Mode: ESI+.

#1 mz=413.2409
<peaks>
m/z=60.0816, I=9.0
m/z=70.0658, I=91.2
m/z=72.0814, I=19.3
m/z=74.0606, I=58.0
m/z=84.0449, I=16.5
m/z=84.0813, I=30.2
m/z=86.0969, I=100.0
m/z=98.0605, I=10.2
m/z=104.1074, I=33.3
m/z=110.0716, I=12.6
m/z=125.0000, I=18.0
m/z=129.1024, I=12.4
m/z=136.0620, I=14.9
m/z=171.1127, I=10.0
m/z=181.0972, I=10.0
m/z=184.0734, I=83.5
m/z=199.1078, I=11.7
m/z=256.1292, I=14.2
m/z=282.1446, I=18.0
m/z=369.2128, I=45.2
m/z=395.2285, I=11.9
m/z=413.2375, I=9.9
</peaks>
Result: By mass alone: 110.0716 C5H8N3+, 104.1074 C5H14NO+, 98.0605 C5H8NO+, 86.0969 C5H12N+, 84.0813 C5H10N+, 84.0449 C4H6NO+, 74.0606 C3H8NO+, 72.0814 C4H10N+, 70.0658 C4H8N+, 60.0816 C3H10N+. No formula scored well. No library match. RT 131 s.

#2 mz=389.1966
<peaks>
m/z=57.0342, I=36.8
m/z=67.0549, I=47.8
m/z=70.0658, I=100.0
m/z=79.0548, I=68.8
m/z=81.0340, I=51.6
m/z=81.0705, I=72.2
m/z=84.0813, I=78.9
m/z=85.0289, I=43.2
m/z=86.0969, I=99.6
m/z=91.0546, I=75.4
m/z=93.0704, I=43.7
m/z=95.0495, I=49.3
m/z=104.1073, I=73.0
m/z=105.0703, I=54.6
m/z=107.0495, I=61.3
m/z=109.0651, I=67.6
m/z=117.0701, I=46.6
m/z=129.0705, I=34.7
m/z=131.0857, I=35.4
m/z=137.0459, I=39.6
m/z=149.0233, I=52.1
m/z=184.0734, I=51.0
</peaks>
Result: Formula candidates: C23H25N4O2+ 0.62. If right, neutral C23H24N4O2, [M+H]+. Under C23H25N4O2+: peaks explained: 137.0459 C5H5N4O+, 131.0857 C10H11+, 129.0705 C10H9+, 117.0701 C9H9+, 109.0651 C7H9O+, 107.0495 C7H7O+, 105.0703 C8H9+, 104.1073 C5H14NO+, 95.0495 C6H7O+, 93.0704 C7H9+, 91.0546 C7H7+, 86.0969 C5H12N+, 85.0289 C4H5O2+, 84.0813 C5H10N+, 81.0705 C6H9+, 81.0340 C5H5O+, 79.0548 C6H7+, 70.0658 C4H8N+, 67.0549 C5H7+, 57.0342 C3H5O+. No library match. RT 135 s.

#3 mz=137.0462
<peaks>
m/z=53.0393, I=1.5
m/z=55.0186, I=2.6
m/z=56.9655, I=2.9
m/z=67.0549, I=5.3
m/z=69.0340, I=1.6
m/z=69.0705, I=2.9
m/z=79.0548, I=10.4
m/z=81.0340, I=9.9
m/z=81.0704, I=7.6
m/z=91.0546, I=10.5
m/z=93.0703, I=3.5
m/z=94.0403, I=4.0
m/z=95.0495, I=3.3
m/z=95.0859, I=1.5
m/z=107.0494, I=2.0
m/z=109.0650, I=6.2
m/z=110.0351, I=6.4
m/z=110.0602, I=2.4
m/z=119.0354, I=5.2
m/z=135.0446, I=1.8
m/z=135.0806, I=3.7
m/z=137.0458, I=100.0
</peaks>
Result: Best ion formula, uncertain: C5H5N4O+. A better scan would help confirm this. RT 134 s.

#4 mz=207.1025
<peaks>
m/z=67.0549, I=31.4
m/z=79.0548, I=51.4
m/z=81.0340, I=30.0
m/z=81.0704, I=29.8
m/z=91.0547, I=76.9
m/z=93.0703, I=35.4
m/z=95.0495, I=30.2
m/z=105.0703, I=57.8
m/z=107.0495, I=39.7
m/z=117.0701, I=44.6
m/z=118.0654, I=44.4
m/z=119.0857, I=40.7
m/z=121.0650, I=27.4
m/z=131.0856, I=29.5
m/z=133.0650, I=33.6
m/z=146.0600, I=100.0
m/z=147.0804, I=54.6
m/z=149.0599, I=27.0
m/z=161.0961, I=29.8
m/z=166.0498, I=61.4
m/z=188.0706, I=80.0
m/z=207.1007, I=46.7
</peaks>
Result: Best ion formula, uncertain: C12H15O3+. A better scan would help confirm this. (p = 0.74). RT 131 s.
Peaks: m/z 67.0549 C5H7+ | m/z 79.0548 C6H7+ | m/z 81.0340 C5H5O+ | m/z 81.0704 C6H9+ | m/z 91.0547 C7H7+ | m/z 93.0703 C7H9+ | m/z 95.0495 C6H7O+ | m/z 105.0703 C8H9+ | m/z 107.0495 C7H7O+ | m/z 117.0701 C9H9+ loss of C3H6O3 | m/z 119.0857 C9H11+ loss of C3H4O3 | m/z 121.0650 C8H9O+ loss of C4H6O2 | m/z 131.0856 C10H11+ loss of C2H4O3 | m/z 133.0650 C9H9O+ loss of C3H6O2 | m/z 147.0804 C10H11O+ loss of C2H4O2 | m/z 149.0599 C9H9O2+ loss of C3H6O | m/z 161.0961 C11H13O+ loss of CH2O2 | m/z 207.1007 C12H15O3+ (precursor)

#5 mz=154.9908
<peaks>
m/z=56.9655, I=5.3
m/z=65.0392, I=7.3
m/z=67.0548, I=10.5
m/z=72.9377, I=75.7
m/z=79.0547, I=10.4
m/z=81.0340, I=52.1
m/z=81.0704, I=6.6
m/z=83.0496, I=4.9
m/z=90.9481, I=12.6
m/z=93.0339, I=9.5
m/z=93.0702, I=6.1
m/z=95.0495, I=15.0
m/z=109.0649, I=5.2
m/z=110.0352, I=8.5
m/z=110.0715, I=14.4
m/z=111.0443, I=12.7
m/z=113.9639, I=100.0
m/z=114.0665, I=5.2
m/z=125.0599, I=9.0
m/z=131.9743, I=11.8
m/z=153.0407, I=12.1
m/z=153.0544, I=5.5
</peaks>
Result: Reads as iron adduct ion (FeC4H7N2O+). (p = 0.94). RT 130 s.

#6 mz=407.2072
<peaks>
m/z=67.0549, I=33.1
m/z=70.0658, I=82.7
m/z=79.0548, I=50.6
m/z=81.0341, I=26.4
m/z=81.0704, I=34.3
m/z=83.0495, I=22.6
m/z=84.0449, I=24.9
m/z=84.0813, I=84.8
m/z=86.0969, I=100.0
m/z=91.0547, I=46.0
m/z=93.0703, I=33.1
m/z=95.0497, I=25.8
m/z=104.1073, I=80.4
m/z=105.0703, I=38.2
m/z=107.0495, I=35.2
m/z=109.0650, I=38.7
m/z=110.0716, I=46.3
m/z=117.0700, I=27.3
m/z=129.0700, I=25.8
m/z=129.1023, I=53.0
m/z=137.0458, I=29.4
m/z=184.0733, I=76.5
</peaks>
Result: Formula candidates: C23H27N4O3+ 0.70. If right, neutral C23H26N4O3, [M+H]+. Under C23H27N4O3+: peaks explained: 137.0458 C5H5N4O+, 129.1023 C6H13N2O+, 129.0700 C10H9+, 117.0700 C9H9+, 110.0716 C5H8N3+, 109.0650 C7H9O+, 107.0495 C7H7O+, 105.0703 C8H9+, 104.1073 C5H14NO+, 95.0497 C6H7O+, 93.0703 C7H9+, 91.0547 C7H7+, 86.0969 C5H12N+, 84.0813 C5H10N+, 84.0449 C4H6NO+, 83.0495 C5H7O+, 81.0704 C6H9+, 81.0341 C5H5O+, 79.0548 C6H7+, 70.0658 C4H8N+, 67.0549 C5H7+. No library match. RT 135 s.

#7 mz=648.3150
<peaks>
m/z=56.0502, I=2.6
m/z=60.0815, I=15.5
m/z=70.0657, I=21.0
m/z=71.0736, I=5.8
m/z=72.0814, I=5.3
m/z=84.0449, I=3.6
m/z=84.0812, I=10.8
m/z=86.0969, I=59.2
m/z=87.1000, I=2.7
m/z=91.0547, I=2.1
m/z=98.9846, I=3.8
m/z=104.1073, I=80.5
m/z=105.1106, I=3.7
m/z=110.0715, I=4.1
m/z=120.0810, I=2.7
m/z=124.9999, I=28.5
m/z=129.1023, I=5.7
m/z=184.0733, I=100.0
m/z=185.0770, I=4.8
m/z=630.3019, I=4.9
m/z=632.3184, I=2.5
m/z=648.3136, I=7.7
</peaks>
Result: By mass alone: 104.1073 C5H14NO+, 86.0969 C5H12N+, 84.0812 C5H10N+, 72.0814 C4H10N+, 70.0657 C4H8N+, 60.0815 C3H10N+. No formula scored well. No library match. RT 135 s.

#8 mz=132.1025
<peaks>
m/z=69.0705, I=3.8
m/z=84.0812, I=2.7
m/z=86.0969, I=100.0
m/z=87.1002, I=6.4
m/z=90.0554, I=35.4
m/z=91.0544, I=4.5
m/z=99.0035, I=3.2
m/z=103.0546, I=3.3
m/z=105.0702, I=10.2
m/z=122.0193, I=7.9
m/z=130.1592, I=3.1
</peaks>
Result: Tentatively Leucine, CC(C)CC(N)C(=O)O or a related isomer (C6H13NO2, [M+H]+). Likely class: Carboxylic acids and derivatives. (p = 0.63). RT 130 s.
Peaks: m/z 86.0969 C5H12N+ loss of CH2O2 | m/z 90.0554 C3H8NO2+ loss of C3H6
Candidates for C6H13NO2 [M+H]+, with the chance of each: Leucine, CC(C)CC(N)C(=O)O, p=63% | Isoleucine, CCC(C)C(N)C(=O)O, p=5% | not listed, p=32%

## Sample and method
Source: Mus musculus
Acquired on: Q Exactive
This injection: extract: methanol-water (1:1); method: C8 column, positive mode, Q Exactive; material: heart slices; latitude and longitude as deposited: 35.19 N, 97.44 W
Data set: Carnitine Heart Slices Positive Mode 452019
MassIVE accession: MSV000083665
